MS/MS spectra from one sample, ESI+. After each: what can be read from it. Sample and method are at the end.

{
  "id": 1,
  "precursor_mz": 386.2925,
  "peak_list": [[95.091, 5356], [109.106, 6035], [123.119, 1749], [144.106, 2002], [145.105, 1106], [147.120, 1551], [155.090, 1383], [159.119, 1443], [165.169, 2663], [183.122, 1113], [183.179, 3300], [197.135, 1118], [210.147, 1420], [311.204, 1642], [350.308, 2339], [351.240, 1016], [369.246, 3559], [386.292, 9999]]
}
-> Composition C21H40NO5+; not identified further. A better scan would help confirm this. Some main peaks are unassigned, so the spectrum may be mixed. Retention time: 5.6 min.

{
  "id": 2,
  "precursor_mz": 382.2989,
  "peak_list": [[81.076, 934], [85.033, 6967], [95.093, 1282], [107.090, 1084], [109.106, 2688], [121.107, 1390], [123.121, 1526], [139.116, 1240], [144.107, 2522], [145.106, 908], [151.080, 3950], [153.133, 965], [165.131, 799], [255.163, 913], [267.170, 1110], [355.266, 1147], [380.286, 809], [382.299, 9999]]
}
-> Tentative composition C22H40NO4+. A better scan would help confirm this. Some main peaks are unassigned, so the spectrum may be mixed. Retention time: 5.8 min.

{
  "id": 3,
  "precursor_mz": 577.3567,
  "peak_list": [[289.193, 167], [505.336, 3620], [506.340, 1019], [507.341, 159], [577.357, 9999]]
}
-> Ion C27H54NaO11+, likely [M+Na]+ of C27H54O11; structure open. Class: Organooxygen compounds. Another ion of the same compound would help confirm this. (p = 0.86). Retention time: 5.4 min.

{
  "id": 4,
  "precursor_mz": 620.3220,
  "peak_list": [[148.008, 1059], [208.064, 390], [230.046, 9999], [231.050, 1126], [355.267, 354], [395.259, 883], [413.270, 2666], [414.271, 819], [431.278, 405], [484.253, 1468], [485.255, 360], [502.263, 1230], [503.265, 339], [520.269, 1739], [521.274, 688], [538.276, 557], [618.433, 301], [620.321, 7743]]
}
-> Tentative formulas, best first: C29H51NO11P+, score 0.16. Retention time: 6.0 min.

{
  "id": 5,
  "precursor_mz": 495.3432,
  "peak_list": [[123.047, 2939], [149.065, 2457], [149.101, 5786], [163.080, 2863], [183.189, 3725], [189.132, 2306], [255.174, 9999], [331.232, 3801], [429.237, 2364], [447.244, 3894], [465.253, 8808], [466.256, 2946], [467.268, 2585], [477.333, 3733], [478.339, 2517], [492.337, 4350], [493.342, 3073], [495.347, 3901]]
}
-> Tentative composition C27H47N2O6+. A better scan would help confirm this. Some main peaks are unassigned, so the spectrum may be mixed. Retention time: 5.5 min.

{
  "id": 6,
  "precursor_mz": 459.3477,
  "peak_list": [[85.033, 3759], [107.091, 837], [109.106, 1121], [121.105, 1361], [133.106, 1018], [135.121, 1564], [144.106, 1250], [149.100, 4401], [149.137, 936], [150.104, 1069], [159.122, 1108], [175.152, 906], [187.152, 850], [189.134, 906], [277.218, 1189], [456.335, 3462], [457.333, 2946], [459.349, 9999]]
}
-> Tentative composition C29H47O4+. Retention time: 5.9 min.

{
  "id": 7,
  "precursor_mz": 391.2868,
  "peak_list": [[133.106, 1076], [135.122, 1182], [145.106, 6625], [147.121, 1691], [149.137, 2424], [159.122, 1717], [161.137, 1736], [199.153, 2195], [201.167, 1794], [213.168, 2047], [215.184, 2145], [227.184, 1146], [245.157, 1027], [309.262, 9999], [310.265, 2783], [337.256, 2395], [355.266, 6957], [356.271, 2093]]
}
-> Composition C24H39O4+; not identified further. A better scan would help confirm this. Some main peaks are unassigned, so the spectrum may be mixed. Retention time: 5.8 min.

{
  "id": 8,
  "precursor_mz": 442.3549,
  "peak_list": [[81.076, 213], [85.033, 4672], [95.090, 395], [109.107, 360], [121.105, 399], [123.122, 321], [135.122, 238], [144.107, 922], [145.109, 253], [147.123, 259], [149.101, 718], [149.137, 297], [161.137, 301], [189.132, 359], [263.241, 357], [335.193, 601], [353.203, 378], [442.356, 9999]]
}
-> Tentative composition C25H48NO5+. Retention time: 5.7 min.

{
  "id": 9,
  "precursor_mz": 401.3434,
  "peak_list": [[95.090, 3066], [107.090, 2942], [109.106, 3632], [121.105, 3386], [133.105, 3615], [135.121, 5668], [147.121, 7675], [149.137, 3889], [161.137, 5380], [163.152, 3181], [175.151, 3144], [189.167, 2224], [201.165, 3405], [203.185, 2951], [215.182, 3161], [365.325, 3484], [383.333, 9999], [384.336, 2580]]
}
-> Composition C27H45O2+; not identified further. Some main peaks are unassigned, so the spectrum may be mixed. Retention time: 5.9 min.

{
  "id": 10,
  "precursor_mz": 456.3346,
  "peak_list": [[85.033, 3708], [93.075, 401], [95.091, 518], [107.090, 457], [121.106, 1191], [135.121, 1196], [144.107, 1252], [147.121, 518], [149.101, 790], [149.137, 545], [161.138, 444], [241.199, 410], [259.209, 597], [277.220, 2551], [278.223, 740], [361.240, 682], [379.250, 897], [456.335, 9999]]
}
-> Tentative composition C25H46NO6+. Retention time: 5.6 min.

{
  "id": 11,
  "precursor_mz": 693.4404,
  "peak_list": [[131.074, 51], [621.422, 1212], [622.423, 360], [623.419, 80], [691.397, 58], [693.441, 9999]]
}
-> Ion C33H66NaO13+, likely [M+Na]+ of C33H66O13; structure open. Another ion of the same compound would help confirm this. (p = 0.80). Retention time: 6.0 min.

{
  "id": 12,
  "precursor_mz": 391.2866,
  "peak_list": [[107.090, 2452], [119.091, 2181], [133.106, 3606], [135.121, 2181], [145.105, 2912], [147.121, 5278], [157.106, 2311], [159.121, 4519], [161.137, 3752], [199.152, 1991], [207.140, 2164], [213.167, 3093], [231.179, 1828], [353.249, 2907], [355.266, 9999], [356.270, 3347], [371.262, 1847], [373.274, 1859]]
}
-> Composition C24H39O4+; not identified further. A better scan would help confirm this. Some main peaks are unassigned, so the spectrum may be mixed. Retention time: 5.3 min.

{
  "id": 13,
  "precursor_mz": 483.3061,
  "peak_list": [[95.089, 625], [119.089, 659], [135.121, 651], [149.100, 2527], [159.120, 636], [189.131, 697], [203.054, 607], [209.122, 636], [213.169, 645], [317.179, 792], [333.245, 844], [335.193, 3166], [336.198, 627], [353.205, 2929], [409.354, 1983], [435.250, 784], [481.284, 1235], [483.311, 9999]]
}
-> No confident match or formula. Retention time: 5.9 min.

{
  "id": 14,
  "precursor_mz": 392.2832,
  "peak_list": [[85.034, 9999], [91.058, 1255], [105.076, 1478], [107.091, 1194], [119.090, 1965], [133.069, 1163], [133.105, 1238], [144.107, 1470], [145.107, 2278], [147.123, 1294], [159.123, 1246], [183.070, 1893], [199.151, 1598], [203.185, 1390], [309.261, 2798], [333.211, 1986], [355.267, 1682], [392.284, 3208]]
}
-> Tentative composition C23H38NO4+. A better scan would help confirm this. Some main peaks are unassigned, so the spectrum may be mixed. Retention time: 6.0 min.

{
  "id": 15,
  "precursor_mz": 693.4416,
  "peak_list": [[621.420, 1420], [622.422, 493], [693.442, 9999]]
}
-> Ion C33H66NaO13+, likely [M+Na]+ of C33H66O13; structure open. Another ion of the same compound would help confirm this. (p = 0.88). Retention time: 6.0 min.

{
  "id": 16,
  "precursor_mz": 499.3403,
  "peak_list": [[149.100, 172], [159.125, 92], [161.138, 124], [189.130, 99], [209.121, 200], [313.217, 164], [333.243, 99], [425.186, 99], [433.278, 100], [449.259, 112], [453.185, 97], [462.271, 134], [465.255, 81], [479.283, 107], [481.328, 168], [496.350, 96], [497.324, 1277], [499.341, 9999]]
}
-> Tentative composition C29H48NaO5+. A better scan would help confirm this. Retention time: 5.6 min.

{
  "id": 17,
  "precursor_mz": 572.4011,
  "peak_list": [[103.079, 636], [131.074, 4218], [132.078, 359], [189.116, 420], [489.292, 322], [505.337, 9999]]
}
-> Composition C27H58NO11+; not identified further. Class: Organooxygen compounds. A better scan would help confirm this. (p = 0.95). Retention time: 5.5 min.
Peak formulas, by exact mass: 505.337: C26H49O9+ (CH9NO2 lost)

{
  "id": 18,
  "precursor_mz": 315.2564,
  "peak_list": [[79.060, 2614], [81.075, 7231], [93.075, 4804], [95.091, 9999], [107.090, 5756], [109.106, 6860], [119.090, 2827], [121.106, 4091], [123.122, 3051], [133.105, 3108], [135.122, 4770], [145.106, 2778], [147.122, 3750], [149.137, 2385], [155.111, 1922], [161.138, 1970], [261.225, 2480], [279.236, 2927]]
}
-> Ion C18H35O4+, likely [M+H]+ of C18H34O4; structure open. Some main peaks are unassigned, so the spectrum may be mixed. Retention time: 5.8 min.

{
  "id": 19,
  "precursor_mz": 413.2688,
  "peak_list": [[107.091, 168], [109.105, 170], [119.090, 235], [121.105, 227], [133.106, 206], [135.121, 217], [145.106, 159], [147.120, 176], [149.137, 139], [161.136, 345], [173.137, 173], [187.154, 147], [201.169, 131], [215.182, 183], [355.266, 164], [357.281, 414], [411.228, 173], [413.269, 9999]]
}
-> Tentative composition C24H38NaO4+. Retention time: 5.8 min.

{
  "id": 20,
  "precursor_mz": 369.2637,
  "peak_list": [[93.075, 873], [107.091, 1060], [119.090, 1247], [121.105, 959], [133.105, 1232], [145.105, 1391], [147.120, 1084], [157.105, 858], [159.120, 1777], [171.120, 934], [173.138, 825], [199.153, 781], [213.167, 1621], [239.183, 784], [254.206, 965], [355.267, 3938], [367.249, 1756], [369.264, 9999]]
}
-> Tentative composition C21H37O5+. Another ion of the same compound would help confirm this. Some main peaks are unassigned, so the spectrum may be mixed. Retention time: 5.5 min.

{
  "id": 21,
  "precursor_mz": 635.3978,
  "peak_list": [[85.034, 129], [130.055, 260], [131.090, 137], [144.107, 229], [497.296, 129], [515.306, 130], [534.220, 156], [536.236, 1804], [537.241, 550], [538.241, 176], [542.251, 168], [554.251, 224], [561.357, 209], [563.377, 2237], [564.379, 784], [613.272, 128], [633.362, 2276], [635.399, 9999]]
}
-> Tentative composition C30H60NaO12+. Another ion of the same compound would help confirm this. Retention time: 6.0 min.

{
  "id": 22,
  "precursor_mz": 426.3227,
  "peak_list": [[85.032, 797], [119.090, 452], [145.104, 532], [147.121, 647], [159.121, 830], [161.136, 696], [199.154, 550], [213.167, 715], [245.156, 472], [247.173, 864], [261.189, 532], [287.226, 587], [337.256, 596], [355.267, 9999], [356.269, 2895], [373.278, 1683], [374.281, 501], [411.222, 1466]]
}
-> Likely cholic acid, CC(CCC(=O)O)C1CCC2C3C(O)CC4CC(O)CCC4(C)C3CC(O)C12C or a close isomer (C24H40O5, [M+NH4]+). A better scan would help confirm this. (p = 0.72). Retention time: 5.4 min.
Peak formulas, by exact mass: 287.226: C16H31O4+ (C8H13NO lost) | 337.256: C24H33O+ (H11NO4 lost) | 355.267: C24H35O2+ (H9NO3 lost) | 373.278: C24H37O3+ (2 H2O + NH3 lost)
Structure candidates for C24H40O5 [M+NH4]+, most likely first: cholic acid, CC(CCC(=O)O)C1CCC2C3C(O)CC4CC(O)CCC4(C)C3CC(O)C12C, p=10% | 1,3,12-Trihydroxycholan-24-oic acid, CC(CCC(=O)O)C1CCC2C3CCC4CC(O)CC(O)C4(C)C3CC(O)C12C, p=5% | CC(CCC(=O)O)C1CC(O)C2C3CCC4CC(O)CCC4(C)C3C(O)CC12C, p=3% | none of these, p=82%

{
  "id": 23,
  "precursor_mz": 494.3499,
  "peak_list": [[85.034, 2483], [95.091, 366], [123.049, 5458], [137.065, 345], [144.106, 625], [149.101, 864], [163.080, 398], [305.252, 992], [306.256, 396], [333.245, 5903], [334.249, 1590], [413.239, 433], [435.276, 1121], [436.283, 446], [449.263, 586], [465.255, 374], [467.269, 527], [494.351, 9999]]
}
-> Tentative composition C28H48NO6+. A better scan would help confirm this. Retention time: 5.7 min.

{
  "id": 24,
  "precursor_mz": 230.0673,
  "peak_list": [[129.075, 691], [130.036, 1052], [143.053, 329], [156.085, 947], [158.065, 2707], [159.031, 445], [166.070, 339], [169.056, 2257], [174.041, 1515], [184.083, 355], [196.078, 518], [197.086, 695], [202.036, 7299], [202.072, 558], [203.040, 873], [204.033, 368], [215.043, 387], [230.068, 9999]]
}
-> Losses from the precursor: C2H4 to 202.036. Tentative formulas, best first: C10H16NOS2+, score 0.59. If right, neutral C10H15NOS2, [M+H]+. Under C10H16NOS2+: peaks explained: 202.072 C9H16NS2+, 202.036 C8H12NOS2+, 174.041 C7H12NS2+, 166.070 C9H12NS+, 159.031 C7H11S2+, 158.065 C7H12NOS+, 156.085 C8H14NS+, 143.053 C7H11OS+, 129.075 C7H13S+. Retention time: 5.6 min.

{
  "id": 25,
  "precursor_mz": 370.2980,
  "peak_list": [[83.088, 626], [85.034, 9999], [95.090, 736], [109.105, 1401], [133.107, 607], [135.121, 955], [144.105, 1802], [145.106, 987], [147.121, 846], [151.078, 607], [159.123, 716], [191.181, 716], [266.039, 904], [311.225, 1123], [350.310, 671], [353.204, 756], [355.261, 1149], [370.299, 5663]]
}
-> Composition C21H40NO4+; not identified further. Some main peaks are unassigned, so the spectrum may be mixed. Retention time: 6.0 min.

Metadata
Source: Mus musculus
Mass spectrometer: impact
This injection: infection phase: post; health: healthy; material: feces; time: day 21 post-infection; extract: 50% methanol; latitude and longitude as deposited: 32.84 N, 117.26 W; method: LC-MS C18 positive ESI, maXis Impact; treatment: uninfected control
Repository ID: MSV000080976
